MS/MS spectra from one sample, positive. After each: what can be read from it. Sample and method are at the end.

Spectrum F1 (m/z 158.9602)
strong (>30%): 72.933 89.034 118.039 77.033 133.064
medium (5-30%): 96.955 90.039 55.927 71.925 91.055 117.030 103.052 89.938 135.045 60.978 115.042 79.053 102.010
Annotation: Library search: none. No confident formula. Observed at 5.1 min.

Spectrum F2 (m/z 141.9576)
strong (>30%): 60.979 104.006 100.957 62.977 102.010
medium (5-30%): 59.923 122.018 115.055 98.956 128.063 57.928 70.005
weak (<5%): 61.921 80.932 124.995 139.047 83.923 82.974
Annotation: Likely inorganic or metal-containing ion. This scan alone may not settle the call. (p = 0.78). Observed at 5.1 min.

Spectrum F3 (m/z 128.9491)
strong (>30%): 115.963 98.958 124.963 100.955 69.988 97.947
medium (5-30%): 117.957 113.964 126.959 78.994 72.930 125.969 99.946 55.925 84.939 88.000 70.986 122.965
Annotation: Likely inorganic or metal-containing ion. (p = 0.80). Observed at 5.1 min.

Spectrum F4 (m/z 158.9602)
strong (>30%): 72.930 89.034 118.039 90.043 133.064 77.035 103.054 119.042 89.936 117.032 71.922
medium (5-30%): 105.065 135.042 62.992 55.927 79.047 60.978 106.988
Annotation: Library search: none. No confident formula. Observed at 5.1 min.

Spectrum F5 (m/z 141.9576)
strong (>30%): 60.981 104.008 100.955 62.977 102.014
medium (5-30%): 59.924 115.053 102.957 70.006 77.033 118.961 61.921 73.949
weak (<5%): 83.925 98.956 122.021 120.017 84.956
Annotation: Likely inorganic or metal-containing ion. This scan alone may not settle the call. (p = 0.78). Observed at 5.1 min.

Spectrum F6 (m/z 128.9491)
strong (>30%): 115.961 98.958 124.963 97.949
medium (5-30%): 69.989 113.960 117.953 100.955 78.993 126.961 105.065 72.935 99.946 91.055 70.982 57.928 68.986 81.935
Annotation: Likely inorganic or metal-containing ion. (p = 0.80). Observed at 5.2 min.

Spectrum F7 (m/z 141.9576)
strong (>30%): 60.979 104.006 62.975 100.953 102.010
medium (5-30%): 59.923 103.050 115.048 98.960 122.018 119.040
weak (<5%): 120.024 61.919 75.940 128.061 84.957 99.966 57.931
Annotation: Likely inorganic or metal-containing ion. This scan alone may not settle the call. (p = 0.77). Observed at 5.2 min.

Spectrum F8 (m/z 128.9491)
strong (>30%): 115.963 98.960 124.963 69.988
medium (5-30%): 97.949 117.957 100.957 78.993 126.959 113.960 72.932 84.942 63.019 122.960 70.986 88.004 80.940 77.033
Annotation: Likely inorganic or metal-containing ion. (p = 0.80). Observed at 5.2 min.

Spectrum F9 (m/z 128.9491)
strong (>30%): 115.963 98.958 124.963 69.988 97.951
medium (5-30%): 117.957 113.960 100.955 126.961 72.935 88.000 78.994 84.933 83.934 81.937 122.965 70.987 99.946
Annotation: Likely inorganic or metal-containing ion. (p = 0.80). Observed at 5.2 min.

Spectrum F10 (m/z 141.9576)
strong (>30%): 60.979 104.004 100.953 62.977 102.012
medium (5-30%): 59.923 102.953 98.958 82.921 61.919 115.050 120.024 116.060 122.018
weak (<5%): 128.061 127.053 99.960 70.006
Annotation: Likely inorganic or metal-containing ion. (p = 0.80). Observed at 5.2 min.

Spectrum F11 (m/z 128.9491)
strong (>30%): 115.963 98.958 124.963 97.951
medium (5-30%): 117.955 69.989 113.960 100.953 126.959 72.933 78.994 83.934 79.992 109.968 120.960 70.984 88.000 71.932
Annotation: Likely inorganic or metal-containing ion. (p = 0.80). Observed at 5.3 min.

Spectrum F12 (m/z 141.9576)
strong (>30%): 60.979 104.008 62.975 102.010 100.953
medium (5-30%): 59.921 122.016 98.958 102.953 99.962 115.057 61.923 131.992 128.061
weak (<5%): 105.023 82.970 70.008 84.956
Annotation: Likely inorganic or metal-containing ion. This scan alone may not settle the call. (p = 0.78). Observed at 5.3 min.

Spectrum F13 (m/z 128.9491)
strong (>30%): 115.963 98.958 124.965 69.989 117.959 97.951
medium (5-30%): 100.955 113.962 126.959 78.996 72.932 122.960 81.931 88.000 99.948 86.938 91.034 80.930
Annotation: Likely inorganic or metal-containing ion. (p = 0.80). Observed at 5.3 min.

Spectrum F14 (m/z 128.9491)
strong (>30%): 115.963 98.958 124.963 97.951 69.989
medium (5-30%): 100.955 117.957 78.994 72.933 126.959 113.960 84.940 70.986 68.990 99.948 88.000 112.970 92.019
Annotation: Likely inorganic or metal-containing ion. (p = 0.80). Observed at 5.3 min.

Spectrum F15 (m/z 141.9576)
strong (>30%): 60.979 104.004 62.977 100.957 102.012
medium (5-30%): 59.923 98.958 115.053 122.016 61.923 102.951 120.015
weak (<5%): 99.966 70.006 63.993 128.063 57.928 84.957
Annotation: Likely inorganic or metal-containing ion. This scan alone may not settle the call. (p = 0.78). Observed at 5.3 min.

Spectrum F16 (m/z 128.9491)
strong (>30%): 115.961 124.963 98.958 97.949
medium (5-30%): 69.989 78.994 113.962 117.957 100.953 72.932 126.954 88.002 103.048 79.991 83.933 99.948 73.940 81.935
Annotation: Likely inorganic or metal-containing ion. (p = 0.80). Observed at 5.4 min.

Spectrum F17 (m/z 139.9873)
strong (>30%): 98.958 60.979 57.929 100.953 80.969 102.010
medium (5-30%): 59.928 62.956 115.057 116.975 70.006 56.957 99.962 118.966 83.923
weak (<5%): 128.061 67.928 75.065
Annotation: Likely inorganic or metal-containing ion. This scan alone may not settle the call. (p = 0.78). Observed at 5.4 min.

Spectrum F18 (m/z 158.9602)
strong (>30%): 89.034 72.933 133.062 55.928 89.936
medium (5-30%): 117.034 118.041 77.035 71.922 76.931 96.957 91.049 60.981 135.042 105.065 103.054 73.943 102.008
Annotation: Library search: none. No confident formula. Observed at 5.4 min.

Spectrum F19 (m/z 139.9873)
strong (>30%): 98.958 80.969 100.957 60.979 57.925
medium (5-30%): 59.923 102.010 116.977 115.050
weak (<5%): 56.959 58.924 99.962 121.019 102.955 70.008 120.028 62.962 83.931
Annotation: Likely inorganic or metal-containing ion. This scan alone may not settle the call. (p = 0.78). Observed at 5.4 min.

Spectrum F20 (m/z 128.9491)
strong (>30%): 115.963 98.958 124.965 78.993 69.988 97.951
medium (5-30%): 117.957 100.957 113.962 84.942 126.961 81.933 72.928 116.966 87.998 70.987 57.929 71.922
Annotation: Likely inorganic or metal-containing ion. (p = 0.80). Observed at 5.4 min.

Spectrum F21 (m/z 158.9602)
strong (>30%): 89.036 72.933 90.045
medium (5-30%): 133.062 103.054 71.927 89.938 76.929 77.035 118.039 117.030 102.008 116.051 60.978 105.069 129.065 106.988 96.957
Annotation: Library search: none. No confident formula. Observed at 5.4 min.

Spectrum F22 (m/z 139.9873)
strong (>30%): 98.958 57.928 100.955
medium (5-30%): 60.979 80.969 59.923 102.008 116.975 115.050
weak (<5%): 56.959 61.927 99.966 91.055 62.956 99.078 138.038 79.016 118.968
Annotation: Likely inorganic or metal-containing ion. (p = 0.80). Observed at 5.5 min.

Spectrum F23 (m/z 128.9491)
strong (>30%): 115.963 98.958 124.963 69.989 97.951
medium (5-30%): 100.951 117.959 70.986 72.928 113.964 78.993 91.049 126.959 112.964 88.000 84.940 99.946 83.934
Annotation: Likely inorganic or metal-containing ion. (p = 0.80). Observed at 5.5 min.

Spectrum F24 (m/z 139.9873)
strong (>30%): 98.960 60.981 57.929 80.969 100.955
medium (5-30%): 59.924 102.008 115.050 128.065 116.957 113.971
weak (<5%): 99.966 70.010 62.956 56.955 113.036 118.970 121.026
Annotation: Likely inorganic or metal-containing ion. This scan alone may not settle the call. (p = 0.78). Observed at 5.5 min.

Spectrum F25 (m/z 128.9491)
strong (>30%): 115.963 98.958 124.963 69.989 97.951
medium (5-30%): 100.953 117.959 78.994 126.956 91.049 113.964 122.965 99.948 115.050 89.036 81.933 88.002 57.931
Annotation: Likely inorganic or metal-containing ion. (p = 0.80). Observed at 5.5 min.

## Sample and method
Species: Tasmannia piperita
MS platform: Xevo G2 XS Tof
Preparation in this study: Plant extract analysed by UPLC-QTOF (Xevo G2 XS) in data-dependent acquisition mode.
Sample: method: collision energy ramp 15-30 V; material: plant extract
Study: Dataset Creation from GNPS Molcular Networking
